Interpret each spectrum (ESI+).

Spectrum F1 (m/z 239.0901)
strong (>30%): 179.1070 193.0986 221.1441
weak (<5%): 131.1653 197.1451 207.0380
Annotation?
Best ion formula, uncertain: C12H15O5+. A better scan would help confirm this. Much of the strong signal is not assigned to this ion. It comes off at 623 s.

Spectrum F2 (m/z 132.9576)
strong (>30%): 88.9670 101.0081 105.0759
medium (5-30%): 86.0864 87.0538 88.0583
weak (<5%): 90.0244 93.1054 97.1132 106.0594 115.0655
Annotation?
Likely inorganic or metal-containing ion. A better scan would help confirm this. It comes off at 622 s.

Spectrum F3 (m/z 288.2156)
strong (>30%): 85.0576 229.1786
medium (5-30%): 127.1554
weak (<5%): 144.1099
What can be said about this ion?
Best ion formula, uncertain: C15H30NO4+. A better scan would help confirm this. It comes off at 621 s.
Peaks:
- 229.1786: C13H25O3+ loss of C2H5NO

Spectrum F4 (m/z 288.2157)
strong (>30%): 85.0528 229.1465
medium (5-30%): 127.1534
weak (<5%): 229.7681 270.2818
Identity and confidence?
Best ion formula, uncertain: C15H30NO4+. A better scan would help confirm this. Much of the strong signal is not assigned to this ion. It comes off at 620 s.

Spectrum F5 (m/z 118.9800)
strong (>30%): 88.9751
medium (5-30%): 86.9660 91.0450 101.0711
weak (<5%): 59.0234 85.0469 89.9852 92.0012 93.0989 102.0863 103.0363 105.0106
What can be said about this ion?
Likely inorganic or metal-containing ion. A better scan would help confirm this. It comes off at 621 s.

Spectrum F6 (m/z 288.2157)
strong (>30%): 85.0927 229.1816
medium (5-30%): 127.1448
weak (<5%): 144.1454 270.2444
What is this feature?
Best ion formula, uncertain: C15H30NO4+. A better scan would help confirm this. It comes off at 622 s.
Peaks:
- 229.1816: C13H25O3+ loss of C2H5NO

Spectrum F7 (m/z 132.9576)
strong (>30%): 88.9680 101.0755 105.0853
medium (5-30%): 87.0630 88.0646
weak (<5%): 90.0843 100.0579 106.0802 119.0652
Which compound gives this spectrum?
Likely inorganic or metal-containing ion. A better scan would help confirm this. It comes off at 620 s.

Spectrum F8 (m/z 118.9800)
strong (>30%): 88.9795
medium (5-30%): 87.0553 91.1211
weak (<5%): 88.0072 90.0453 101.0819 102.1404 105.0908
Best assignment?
Likely inorganic or metal-containing ion. A better scan would help confirm this. It comes off at 621 s.

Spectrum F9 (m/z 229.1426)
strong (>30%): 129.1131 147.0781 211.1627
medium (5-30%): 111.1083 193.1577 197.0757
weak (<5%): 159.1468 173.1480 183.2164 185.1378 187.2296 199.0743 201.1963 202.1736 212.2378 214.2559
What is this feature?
Best ion formula, uncertain: C12H21O4+. A better scan would help confirm this. Much of the strong signal is not assigned to this ion. It comes off at 622 s.

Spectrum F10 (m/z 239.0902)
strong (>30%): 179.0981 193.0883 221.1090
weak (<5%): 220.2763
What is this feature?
Best ion formula, uncertain: C12H15O5+. A better scan would help confirm this. Much of the strong signal is not assigned to this ion. It comes off at 621 s.

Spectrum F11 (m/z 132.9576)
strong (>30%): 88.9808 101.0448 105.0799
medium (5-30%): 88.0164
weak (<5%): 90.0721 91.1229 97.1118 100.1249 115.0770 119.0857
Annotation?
Likely inorganic or metal-containing ion. A better scan would help confirm this. It comes off at 623 s.

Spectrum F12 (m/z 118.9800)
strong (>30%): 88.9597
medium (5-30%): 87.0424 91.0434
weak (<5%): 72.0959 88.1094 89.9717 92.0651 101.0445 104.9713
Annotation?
Likely inorganic or metal-containing ion. A better scan would help confirm this. It comes off at 623 s.

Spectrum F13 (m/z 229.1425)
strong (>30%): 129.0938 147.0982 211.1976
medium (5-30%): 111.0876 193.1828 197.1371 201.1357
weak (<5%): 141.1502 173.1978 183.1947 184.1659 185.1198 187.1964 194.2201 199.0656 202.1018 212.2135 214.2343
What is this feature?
Best ion formula, uncertain: C12H21O4+. A better scan would help confirm this. Much of the strong signal is not assigned to this ion. It comes off at 621 s.

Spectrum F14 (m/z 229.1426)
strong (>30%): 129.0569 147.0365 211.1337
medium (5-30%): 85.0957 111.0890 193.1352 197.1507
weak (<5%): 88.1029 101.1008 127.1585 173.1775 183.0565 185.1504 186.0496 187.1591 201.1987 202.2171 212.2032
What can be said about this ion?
Best ion formula, uncertain: C12H21O4+. A better scan would help confirm this. It comes off at 620 s.
Peaks:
- 211.1337: C12H19O3+ loss of H2O

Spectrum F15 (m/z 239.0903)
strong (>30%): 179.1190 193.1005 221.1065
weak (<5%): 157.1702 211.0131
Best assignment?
Composition C12H15O5+; not identified further. A better scan would help confirm this. Much of the strong signal is not assigned to this ion. It comes off at 622 s.

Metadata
MS platform: LTQ Orbitrap Velos (Thermo Scientific)
Run type: pooled QC
Study: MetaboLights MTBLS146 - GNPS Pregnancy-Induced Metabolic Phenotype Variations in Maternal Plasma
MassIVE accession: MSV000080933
